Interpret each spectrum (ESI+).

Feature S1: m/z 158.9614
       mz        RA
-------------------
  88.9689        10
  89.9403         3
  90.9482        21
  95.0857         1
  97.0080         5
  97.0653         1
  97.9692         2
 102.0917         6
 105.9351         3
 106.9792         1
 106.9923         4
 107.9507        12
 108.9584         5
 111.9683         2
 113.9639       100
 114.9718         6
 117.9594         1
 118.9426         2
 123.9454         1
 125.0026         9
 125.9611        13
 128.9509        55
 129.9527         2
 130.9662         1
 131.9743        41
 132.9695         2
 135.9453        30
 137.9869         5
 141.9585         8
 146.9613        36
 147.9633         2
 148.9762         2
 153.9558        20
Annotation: Reads as inorganic or metal-containing ion. tR 9.0 min.

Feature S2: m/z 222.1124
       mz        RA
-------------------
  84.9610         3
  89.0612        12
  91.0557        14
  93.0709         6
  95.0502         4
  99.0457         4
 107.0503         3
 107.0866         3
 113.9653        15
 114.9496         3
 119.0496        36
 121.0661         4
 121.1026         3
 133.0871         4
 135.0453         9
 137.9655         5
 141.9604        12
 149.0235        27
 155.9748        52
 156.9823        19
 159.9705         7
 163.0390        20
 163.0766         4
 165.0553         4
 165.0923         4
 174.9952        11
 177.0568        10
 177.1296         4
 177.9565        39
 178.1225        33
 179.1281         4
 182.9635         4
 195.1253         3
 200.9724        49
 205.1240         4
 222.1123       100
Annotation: Ion formula probably C12H16NO3+. tR 9.0 min.

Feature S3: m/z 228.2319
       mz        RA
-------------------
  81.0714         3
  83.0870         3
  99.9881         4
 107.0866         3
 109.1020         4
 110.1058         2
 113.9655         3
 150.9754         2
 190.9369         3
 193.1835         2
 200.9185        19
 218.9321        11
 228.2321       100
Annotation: Reads as inorganic or metal-containing ion. A better scan would help confirm this. tR 9.0 min.

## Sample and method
Source given for the study: environmental samples
Instrument: Q-Exactive
Preparation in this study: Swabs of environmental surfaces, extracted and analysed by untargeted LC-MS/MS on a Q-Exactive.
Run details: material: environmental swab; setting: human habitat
Data set: MS Human Habitat Group 2
Accession: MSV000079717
